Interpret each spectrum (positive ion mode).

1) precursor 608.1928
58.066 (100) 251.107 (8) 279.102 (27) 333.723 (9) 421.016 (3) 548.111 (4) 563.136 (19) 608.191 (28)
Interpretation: Losses from the precursor: C2H7N to 563.136. By mass alone: 58.066 C3H8N+. Tentative formulas, best first: C35H30NO9+, score 0.26. Retention time: 5.1 min.

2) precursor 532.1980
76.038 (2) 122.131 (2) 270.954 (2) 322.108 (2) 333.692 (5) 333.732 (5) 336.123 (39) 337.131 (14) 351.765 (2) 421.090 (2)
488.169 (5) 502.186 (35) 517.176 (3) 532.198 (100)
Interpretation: Tentatively COc1cc(Cc2nccc3cc(OC)c(OC)cc23)c(C2OC(=O)c3c2ccc(OC)c3OC)cc1OC or a related isomer (C30H29NO8, [M+H]+). Retention time: 5.1 min.
Candidates for C30H29NO8 [M+H]+, with the chance of each: COc1cc(Cc2nccc3cc(OC)c(OC)cc23)c(C2OC(=O)c3c2ccc(OC)c3OC)cc1OC (0.35); something else (0.65)
Peaks: 532.198 = C30H30NO8+ (precursor); 502.186 = C29H28NO7+ (loss of CH2O); 488.169 = C28H26NO7+ (loss of C2H4O); 421.090 = C23H17O8+; 337.131 = C20H19NO4+•; 336.123 = C20H18NO4+; 322.108 = C19H16NO4+

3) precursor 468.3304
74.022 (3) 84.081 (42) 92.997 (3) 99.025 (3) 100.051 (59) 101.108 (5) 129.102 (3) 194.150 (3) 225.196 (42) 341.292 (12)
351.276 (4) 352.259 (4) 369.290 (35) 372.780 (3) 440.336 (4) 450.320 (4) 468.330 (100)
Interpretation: By mass alone: 101.108 C5H13N2+, 84.081 C5H10N+. Retention time: 5.1 min.

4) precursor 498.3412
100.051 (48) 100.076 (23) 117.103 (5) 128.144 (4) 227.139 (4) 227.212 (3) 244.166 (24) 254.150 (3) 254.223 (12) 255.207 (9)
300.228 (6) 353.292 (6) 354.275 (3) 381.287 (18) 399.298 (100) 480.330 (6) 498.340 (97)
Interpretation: By mass alone: 117.103 C5H13N2O+, 100.076 C5H10NO+. Tentative formulas, best first: C23H44N7O5+, score 0.11. Retention time: 5.2 min.

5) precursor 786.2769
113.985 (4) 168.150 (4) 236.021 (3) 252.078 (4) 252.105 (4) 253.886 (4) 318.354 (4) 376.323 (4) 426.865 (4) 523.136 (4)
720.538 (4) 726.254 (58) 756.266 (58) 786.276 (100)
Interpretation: Losses from the precursor: CH2O to 756.266, C2H4O2 to 726.254. Retention time: 5.4 min.

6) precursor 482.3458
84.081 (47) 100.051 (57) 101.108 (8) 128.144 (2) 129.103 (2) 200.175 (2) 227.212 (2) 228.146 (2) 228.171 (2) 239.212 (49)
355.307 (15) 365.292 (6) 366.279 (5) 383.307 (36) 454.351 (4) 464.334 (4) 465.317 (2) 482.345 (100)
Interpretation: By mass alone: 101.108 C5H13N2+, 84.081 C5H10N+. Retention time: 5.4 min.

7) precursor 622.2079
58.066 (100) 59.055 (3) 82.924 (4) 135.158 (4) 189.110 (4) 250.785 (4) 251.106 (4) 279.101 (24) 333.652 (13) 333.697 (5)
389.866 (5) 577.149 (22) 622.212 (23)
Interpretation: Losses from the precursor: C2H7N to 577.149. By mass alone: 58.066 C3H8N+. Tentative formulas, best first: C36H32NO9+, score 0.43. Retention time: 5.4 min.

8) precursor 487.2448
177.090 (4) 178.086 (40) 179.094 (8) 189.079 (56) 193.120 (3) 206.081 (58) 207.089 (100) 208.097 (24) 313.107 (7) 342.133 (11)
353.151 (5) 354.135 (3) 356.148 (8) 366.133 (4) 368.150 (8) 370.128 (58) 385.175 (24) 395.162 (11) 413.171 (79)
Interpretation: Tentative formulas, best first: C26H35N2O7+, score 0.18. Retention time: 7.3 min.

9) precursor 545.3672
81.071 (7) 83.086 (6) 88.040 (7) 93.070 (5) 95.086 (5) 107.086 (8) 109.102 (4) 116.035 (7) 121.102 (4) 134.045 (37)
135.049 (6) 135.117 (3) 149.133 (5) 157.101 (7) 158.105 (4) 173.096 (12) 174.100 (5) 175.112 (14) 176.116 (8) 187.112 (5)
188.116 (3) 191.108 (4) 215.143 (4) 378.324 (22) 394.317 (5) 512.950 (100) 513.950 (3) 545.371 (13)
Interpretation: Ion formula probably C32H50NO6+. What was isolated is the M+1 isotope of that ion. Retention time: 7.6 min.

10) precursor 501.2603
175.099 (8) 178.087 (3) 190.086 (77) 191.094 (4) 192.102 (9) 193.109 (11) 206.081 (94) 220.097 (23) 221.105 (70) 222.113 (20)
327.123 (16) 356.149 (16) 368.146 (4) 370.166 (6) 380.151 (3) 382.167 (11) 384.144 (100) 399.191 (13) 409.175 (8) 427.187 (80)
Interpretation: Ion C27H37N2O7+, likely [M+H]+ of C27H36N2O7; structure open. Retention time: 7.7 min.
Peaks: 427.187 = C23H27N2O6+ (loss of C4H10O); 399.191 = C22H27N2O5+; 384.144 = C21H22NO6+; 382.167 = C22H24NO5+; 370.166 = C21H24NO5+; 356.149 = C20H22NO5+; 327.123 = C19H19O5+; 222.113 = C12H16NO3+; 221.105 = C12H15NO3+•; 220.097 = C12H14NO3+; 206.081 = C11H12NO3+; 193.109 = C11H15NO2+•; 192.102 = C11H14NO2+; 190.086 = C11H12NO2+

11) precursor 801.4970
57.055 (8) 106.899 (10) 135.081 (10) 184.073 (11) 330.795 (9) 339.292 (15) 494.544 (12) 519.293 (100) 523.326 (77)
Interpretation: Ion C40H74NaO14+, likely [M+Na]+ of C40H74O14; structure open. Class: Benzene and substituted derivatives. Another ion of the same compound would help confirm this. Retention time: 8.1 min.
Peaks: 523.326 = C27H48NaO8+; 339.292 = C21H39O3+; 184.073 = C9H12O4+•; 135.081 = C9H11O+

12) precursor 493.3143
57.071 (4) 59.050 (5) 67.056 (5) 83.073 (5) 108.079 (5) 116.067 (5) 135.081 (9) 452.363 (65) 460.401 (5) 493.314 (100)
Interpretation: Composition C26H46NaO7+; not identified further. Another ion of the same compound would help confirm this. Retention time: 8.2 min.

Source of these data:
Sample origin: Berberis aquifolium
MS platform: Orbitrap Fusion
Sample: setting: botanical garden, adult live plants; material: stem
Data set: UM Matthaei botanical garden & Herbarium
